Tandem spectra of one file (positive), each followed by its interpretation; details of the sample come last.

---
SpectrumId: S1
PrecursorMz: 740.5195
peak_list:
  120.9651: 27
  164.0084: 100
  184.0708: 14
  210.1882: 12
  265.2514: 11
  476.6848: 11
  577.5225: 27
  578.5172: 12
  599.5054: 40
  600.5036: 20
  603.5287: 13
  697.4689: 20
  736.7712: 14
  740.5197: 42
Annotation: Best ion formula, uncertain: C39H76NNaO8P+. Class: Glycerophospholipids. Estimated probability 0.74. RT = 9.7 min.
Peaks: m/z 164.0084 C2H8NNaO4P+ | m/z 600.5036 C33H72NNaO4P+ | m/z 603.5287 C37H72NaO4+ | m/z 740.5197 precursor

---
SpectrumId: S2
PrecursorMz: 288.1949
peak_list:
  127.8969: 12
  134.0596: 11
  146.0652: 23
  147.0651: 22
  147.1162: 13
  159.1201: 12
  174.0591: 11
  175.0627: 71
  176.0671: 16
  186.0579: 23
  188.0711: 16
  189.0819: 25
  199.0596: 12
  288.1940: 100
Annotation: Ion formula C18H26NO2+; adduct and structure open. RT = 9.7 min

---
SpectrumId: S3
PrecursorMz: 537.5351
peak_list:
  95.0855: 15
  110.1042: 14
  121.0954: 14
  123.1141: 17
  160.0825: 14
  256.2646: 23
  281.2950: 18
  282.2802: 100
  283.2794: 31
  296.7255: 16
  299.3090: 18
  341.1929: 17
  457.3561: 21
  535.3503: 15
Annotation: Best ion formula, uncertain: C34H69N2O2+. The call may need more than this one scan. Much of the strong signal is not assigned to this ion. RT = 9.9 min

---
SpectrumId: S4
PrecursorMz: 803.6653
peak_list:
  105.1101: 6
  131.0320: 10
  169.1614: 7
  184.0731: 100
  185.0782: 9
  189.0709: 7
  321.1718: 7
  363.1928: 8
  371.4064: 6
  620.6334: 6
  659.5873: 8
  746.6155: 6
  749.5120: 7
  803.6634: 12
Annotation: Best ion formula, uncertain: C45H92N2O7P+. Estimated probability 0.74. RT = 10.0 min.
Peaks: m/z 184.0731 C5H15NO4P+ | m/z 189.0709 C15H9+ | m/z 620.6334 C41H82NO2+ | m/z 803.6634 precursor

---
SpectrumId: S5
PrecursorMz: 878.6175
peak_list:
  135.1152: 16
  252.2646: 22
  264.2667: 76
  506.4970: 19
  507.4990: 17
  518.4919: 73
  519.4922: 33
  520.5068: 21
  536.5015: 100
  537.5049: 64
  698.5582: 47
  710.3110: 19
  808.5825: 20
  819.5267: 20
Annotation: Tentatively the lipid Hex2Cer 34:1;O3 (C46H87NO14, [M+H]+). The call may need more than this one scan. Estimated probability 0.50. RT = 10.1 min.
Peaks: m/z 135.1152 C10H15+ | m/z 264.2667 C18H34N+ | m/z 518.4919 C34H64NO2+ | m/z 520.5068 C34H66NO2+ | m/z 536.5015 C34H66NO3+ | m/z 698.5582 C40H76NO8+ | m/z 808.5825 C42H82NO13+

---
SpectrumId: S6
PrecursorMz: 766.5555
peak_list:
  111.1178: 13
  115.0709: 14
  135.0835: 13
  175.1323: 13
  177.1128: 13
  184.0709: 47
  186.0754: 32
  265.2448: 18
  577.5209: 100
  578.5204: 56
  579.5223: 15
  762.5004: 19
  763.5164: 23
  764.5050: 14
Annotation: Best ion formula, uncertain: C40H81NO10P+. Class: Glycerophospholipids. Estimated probability 0.74. RT = 10.2 min.
Peaks: m/z 111.1178 C8H15+ | m/z 175.1323 C9H19O3+ | m/z 186.0754 C8H12NO4+ | m/z 577.5209 C37H69O4+ | m/z 578.5204 C33H73NO4P+

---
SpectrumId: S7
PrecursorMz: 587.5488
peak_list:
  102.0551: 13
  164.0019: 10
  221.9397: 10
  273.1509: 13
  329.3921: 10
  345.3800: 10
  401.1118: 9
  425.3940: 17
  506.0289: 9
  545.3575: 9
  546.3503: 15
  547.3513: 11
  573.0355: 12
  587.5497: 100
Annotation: Ion formula C36H72N2NaO2+; adduct and structure open. Another ion of the same compound would help confirm this. RT = 10.3 min

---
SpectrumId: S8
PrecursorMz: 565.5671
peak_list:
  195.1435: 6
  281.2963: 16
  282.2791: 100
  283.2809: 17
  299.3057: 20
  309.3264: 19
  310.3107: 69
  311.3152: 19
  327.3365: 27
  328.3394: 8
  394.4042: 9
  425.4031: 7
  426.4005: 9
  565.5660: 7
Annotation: Likely N-[2-(hexadecanoylamino)ethyl]octadecanamide, CCCCCCCCCCCCCCCCCC(=O)NCCNC(=O)CCCCCCCCCCCCCCC or a close isomer (C36H72N2O2, [M+H]+). Estimated probability 0.70. RT = 10.3 min.
Ranked candidates for C36H72N2O2 [M+H]+: 0.70 N-[2-(hexadecanoylamino)ethyl]octadecanamide, CCCCCCCCCCCCCCCCCC(=O)NCCNC(=O)CCCCCCCCCCCCCCC | 0.30 other
Peaks: m/z 281.2963 C18H37N2+ | m/z 282.2791 C18H36NO+ | m/z 299.3057 C18H39N2O+ | m/z 309.3264 C20H41N2+ | m/z 310.3107 C20H40NO+ | m/z 327.3365 C20H43N2O+ | m/z 394.4042 C26H52NO+ | m/z 565.5660 precursor

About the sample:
Study organism: Homo sapiens
MS platform: maXis
Preparation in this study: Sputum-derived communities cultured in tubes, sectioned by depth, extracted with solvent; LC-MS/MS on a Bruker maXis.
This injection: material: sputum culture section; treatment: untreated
Project: 3D WinCF Tubes
Keywords: cystic fibrosis
